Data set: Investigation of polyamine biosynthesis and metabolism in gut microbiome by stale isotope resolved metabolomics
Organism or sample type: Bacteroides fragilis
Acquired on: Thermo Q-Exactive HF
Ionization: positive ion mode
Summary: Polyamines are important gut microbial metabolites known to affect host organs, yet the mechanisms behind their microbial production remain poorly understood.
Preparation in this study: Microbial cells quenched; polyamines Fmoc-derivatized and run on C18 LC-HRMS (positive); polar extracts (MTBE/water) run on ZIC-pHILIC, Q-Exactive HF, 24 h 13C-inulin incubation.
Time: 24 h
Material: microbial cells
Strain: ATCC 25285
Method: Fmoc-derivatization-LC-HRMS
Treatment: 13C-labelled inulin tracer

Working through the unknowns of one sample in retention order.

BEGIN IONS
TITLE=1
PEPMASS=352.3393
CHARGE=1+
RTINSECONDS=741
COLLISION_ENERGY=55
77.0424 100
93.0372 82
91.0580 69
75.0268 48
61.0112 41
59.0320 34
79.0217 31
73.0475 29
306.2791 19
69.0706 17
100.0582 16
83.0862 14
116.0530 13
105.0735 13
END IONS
Small ions: 83.0862 C6H11+, 69.0706 C5H9+. Formula: undetermined. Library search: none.

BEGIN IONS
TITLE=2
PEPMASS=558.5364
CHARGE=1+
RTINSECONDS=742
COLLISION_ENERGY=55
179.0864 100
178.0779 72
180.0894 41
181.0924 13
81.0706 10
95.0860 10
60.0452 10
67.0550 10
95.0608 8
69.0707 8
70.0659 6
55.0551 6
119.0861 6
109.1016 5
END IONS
Small ions: 119.0861 C9H11+, 95.0860 C7H11+, 95.0608 C5H7N2+, 81.0706 C6H9+, 70.0659 C4H8N+, 69.0707 C5H9+, 67.0550 C5H7+. Formula: undetermined. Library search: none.

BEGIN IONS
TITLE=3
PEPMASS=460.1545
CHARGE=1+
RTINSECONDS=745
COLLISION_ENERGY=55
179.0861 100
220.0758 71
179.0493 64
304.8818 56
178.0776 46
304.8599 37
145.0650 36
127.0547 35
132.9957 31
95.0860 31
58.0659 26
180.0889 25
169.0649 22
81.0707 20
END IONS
Small ions: 145.0650 C10H9O+, 127.0547 C10H7+, 95.0860 C7H11+, 81.0707 C6H9+, 58.0659 C3H8N+. Ranked ion formulas (unconfirmed): C22H26N3O6S+ 0.11. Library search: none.

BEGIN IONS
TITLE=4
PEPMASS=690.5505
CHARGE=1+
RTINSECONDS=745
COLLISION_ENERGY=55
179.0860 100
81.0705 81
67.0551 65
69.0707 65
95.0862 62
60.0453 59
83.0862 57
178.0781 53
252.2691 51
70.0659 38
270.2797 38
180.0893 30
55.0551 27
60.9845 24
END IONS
Small ions: 95.0862 C7H11+, 83.0862 C6H11+, 81.0705 C6H9+, 70.0659 C4H8N+, 69.0707 C5H9+, 67.0551 C5H7+. Often a marker: 70.0659 (proline immonium); isomers are possible. Ranked ion formulas (unconfirmed): C38H76NO9+ 0.39. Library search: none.

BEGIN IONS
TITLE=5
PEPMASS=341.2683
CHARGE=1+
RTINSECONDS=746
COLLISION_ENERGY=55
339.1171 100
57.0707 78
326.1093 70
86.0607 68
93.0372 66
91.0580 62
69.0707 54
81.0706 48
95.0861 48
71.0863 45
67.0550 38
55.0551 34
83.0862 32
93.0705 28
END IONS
Best ion formula, uncertain: C20H37O4+.

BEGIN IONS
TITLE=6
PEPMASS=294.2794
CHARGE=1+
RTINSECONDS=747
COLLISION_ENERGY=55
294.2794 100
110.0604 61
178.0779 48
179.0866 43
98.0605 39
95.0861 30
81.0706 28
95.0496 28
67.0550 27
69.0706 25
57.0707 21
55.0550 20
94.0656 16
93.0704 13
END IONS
Best ion formula, uncertain: C19H36NO+.
Assigned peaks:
  294.2794 C19H36NO+ precursor
  110.0604 C6H8NO+
  98.0605 C5H8NO+
  95.0861 C7H11+
  95.0496 C6H7O+
  94.0656 C6H8N+
  93.0704 C7H9+
  81.0706 C6H9+
  69.0706 C5H9+
  67.0550 C5H7+
  57.0707 C4H9+
  55.0550 C4H7+

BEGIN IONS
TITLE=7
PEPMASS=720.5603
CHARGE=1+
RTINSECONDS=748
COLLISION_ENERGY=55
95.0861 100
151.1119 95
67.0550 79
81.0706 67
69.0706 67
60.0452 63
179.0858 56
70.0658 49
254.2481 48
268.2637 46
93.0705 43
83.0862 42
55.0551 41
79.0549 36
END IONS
Small ions: 95.0861 C7H11+, 93.0705 C7H9+, 83.0862 C6H11+, 81.0706 C6H9+, 79.0549 C6H7+, 70.0658 C4H8N+, 69.0706 C5H9+, 67.0550 C5H7+. Often a marker: 70.0658 (proline immonium); isomers are possible. Formula: undetermined. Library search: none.

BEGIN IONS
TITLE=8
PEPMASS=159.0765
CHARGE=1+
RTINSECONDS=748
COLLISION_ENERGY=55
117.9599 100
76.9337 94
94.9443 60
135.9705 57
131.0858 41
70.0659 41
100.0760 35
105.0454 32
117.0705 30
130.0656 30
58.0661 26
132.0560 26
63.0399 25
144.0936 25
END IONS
Best ion formula, uncertain: C6H11N2O3+.

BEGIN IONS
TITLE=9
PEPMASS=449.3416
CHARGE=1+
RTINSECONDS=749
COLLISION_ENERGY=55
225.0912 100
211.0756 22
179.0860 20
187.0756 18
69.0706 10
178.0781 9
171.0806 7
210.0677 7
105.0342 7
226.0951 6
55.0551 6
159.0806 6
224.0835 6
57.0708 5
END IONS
Best ion formula, uncertain: C31H45O2+.
Assigned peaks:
  225.0912 C15H13O2+
  211.0756 C14H11O2+
  187.0756 C12H11O2+
  179.0860 C14H11+
  171.0806 C12H11O+
  159.0806 C11H11O+
  105.0342 C7H5O+
  69.0706 C5H9+
  57.0708 C4H9+
  55.0551 C4H7+
Possible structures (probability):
  CC(=CCC1=C(C)C(=O)c2ccccc2C1=O)CCC=C(C)CCCC(C)CCCC(C)C as [M+H]+: 21%
  CC1=C(C=CC(C)(O)CCCC(C)CCCC(C)CCCC(C)C)C(=O)c2ccccc2C1=O as [M+H-H2O]+: 7%
  other: 72%

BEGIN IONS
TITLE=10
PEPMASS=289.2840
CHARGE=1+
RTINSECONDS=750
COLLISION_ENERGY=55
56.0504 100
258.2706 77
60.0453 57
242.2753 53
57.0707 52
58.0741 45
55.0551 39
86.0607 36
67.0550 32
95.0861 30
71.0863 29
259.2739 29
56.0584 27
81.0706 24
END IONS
Small ions: 86.0607 C4H8NO+, 81.0706 C6H9+, 71.0863 C5H11+, 67.0550 C5H7+. Formula: undetermined. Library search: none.

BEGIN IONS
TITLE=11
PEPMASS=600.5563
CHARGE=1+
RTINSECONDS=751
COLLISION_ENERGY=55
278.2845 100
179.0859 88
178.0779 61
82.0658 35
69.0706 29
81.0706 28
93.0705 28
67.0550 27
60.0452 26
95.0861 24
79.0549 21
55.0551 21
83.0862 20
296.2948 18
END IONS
Best ion formula, uncertain: C36H74NO5+.
Assigned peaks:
  95.0861 C7H11+
  93.0705 C7H9+
  83.0862 C6H11+
  82.0658 C5H8N+
  81.0706 C6H9+
  79.0549 C6H7+
  69.0706 C5H9+
  67.0550 C5H7+
  60.0452 C2H6NO+
  55.0551 C4H7+

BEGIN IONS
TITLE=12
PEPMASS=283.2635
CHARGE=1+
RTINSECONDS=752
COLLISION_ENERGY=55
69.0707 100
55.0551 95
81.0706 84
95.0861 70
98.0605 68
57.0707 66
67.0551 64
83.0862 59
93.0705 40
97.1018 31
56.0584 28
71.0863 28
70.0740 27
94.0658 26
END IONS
Small ions: 97.1018 C7H13+, 95.0861 C7H11+, 83.0862 C6H11+, 81.0706 C6H9+, 71.0863 C5H11+, 69.0707 C5H9+, 67.0551 C5H7+. Formula: undetermined. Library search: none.

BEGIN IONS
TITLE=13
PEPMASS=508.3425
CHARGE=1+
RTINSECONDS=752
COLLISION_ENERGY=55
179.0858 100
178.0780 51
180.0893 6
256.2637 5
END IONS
Best ion formula, uncertain: C32H46NO4+.
Assigned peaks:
  179.0858 C14H11+
  178.0780 C14H10+•

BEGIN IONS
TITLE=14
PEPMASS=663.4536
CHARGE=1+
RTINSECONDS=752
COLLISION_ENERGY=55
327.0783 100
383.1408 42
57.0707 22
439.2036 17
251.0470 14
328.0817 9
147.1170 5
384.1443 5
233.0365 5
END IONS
Likely formula C42H63O4P ([M+H]+, ion C42H64O4P+).

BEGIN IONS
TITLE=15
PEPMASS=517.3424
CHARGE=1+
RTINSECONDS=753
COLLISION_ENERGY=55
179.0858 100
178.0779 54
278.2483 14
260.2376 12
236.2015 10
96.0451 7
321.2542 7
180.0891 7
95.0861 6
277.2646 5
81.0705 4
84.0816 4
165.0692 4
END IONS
Best ion formula, uncertain: C33H45N2O3+.
Assigned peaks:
  321.2542 C19H33N2O2+
  278.2483 C18H32NO+
  277.2646 C18H33N2+
  260.2376 C18H30N+
  236.2015 C15H26NO+
  179.0858 C14H11+
  178.0779 C14H10+•
  96.0451 C5H6NO+
  95.0861 C7H11+
  84.0816 C5H10N+
  81.0705 C6H9+

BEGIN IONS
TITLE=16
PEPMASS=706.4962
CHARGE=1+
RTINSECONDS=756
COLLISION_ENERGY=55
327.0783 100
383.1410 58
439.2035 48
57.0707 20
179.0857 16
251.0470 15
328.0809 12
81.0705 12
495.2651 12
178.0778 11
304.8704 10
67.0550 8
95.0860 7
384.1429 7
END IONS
Small ions: 95.0860 C7H11+, 81.0705 C6H9+, 67.0550 C5H7+. Formula: undetermined. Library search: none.

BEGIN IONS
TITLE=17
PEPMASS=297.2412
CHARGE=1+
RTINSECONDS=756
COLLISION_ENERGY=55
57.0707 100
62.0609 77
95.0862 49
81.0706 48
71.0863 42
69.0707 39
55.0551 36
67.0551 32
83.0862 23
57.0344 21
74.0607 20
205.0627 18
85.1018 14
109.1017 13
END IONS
Small ions: 109.1017 C8H13+, 95.0862 C7H11+, 85.1018 C6H13+, 83.0862 C6H11+, 81.0706 C6H9+, 74.0607 C3H8NO+, 71.0863 C5H11+, 69.0707 C5H9+, 67.0551 C5H7+, 62.0609 C2H8NO+. Formula: undetermined. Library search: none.

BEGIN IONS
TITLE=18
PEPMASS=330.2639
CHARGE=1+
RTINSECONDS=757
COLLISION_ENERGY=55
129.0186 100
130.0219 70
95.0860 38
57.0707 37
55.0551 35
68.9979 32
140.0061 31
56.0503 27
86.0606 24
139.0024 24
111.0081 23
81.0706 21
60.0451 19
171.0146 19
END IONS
Best ion formula, uncertain: C18H36NO4+.
Assigned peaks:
  129.0186 C5H5O4+
  111.0081 C5H3O3+
  95.0860 C7H11+
  86.0606 C4H8NO+
  81.0706 C6H9+
  68.9979 C3HO2+
  60.0451 C2H6NO+
  57.0707 C4H9+
  56.0503 C3H6N+
  55.0551 C4H7+

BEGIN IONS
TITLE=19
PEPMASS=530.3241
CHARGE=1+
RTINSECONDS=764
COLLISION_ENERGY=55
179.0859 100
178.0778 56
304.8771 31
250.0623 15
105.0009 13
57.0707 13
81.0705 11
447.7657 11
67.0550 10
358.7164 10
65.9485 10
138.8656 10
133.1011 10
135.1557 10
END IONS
Best ion formula, uncertain: C32H45NNaO4+. This ion alone may not settle the call.
Assigned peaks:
  179.0859 C14H11+
  178.0778 C14H10+•
  133.1011 C10H13+
  81.0705 C6H9+
  67.0550 C5H7+
  57.0707 C4H9+

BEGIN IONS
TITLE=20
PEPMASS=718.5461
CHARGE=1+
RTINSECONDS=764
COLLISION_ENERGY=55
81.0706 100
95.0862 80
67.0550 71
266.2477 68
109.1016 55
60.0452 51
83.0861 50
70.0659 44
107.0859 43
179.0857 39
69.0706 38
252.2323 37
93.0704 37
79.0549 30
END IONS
Small ions: 109.1016 C8H13+, 107.0859 C8H11+, 95.0862 C7H11+, 93.0704 C7H9+, 83.0861 C6H11+, 81.0706 C6H9+, 79.0549 C6H7+, 70.0659 C4H8N+, 69.0706 C5H9+, 67.0550 C5H7+, 60.0452 C2H6NO+. Often a marker: 70.0659 (proline immonium); isomers are possible. Formula: undetermined. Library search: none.

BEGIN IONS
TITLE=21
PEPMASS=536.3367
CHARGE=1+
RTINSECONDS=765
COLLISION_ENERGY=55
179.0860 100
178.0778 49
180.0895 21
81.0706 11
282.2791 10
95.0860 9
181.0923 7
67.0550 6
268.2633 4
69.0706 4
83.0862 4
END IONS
Best ion formula, uncertain: C33H46NO5+.
Assigned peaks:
  179.0860 C14H11+
  178.0778 C14H10+•
  95.0860 C7H11+
  83.0862 C6H11+
  81.0706 C6H9+
  69.0706 C5H9+
  67.0550 C5H7+

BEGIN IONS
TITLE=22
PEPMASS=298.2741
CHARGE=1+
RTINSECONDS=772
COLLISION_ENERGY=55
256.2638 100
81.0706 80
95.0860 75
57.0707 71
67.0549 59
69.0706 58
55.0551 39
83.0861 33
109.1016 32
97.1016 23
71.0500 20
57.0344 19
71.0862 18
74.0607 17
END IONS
Likely formula C18H35NO2 ([M+H]+, ion C18H36NO2+).
Assigned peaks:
  256.2638 C16H34NO+ loss of C2H2O
  109.1016 C8H13+
  97.1016 C7H13+
  95.0860 C7H11+
  83.0861 C6H11+
  81.0706 C6H9+
  74.0607 C3H8NO+
  71.0862 C5H11+
  71.0500 C4H7O+
  69.0706 C5H9+
  67.0549 C5H7+
  57.0707 C4H9+
  57.0344 C3H5O+
  55.0551 C4H7+

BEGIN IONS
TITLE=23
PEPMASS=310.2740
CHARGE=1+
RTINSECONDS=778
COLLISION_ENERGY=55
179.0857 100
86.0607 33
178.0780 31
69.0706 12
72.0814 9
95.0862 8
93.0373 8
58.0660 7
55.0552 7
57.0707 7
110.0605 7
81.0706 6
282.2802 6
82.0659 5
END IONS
Best ion formula, uncertain: C19H36NO2+. This ion alone may not settle the call. Much of the strong signal is not assigned to this ion.

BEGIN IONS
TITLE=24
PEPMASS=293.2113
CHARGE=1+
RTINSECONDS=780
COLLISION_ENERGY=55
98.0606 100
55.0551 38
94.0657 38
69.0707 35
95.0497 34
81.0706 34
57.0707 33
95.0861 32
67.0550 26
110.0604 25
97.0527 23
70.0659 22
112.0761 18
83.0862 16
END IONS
Small ions: 95.0861 C7H11+, 95.0497 C6H7O+, 83.0862 C6H11+, 81.0706 C6H9+, 70.0659 C4H8N+, 69.0707 C5H9+, 67.0550 C5H7+. Often a marker: 70.0659 (proline immonium); isomers are possible. Formula: undetermined. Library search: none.

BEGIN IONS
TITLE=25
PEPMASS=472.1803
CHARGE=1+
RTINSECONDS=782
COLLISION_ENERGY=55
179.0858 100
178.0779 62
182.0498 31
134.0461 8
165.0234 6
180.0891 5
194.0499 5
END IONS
Formula: undetermined. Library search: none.

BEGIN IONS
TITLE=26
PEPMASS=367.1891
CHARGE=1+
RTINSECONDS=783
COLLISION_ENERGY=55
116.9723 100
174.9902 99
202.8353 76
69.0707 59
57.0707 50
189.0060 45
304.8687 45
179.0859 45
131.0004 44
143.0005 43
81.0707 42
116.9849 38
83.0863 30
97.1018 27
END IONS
Small ions: 97.1018 C7H13+, 83.0863 C6H11+, 81.0707 C6H9+, 69.0707 C5H9+. Formula: undetermined. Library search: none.

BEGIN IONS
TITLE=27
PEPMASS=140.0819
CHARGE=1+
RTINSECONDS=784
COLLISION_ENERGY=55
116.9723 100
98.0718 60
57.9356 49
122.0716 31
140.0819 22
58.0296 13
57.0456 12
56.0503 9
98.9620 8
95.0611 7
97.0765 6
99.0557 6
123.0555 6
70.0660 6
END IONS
Likely formula C6H9N3O ([M+H]+, ion C6H10N3O+).

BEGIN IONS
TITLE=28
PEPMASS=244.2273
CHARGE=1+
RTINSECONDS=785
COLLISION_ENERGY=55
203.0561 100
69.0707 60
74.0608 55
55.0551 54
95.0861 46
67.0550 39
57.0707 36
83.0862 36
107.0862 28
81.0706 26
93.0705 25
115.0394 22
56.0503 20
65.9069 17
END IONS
The ion is C14H30NO2+.
Assigned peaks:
  107.0862 C8H11+
  95.0861 C7H11+
  93.0705 C7H9+
  83.0862 C6H11+
  81.0706 C6H9+
  69.0707 C5H9+
  67.0550 C5H7+
  57.0707 C4H9+
  55.0551 C4H7+

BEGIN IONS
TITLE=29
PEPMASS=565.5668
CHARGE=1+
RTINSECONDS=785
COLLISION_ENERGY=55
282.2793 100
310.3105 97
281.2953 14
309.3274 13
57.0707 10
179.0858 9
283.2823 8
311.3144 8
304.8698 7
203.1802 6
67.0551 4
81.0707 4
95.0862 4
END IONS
The ion is C36H73N2O2+.
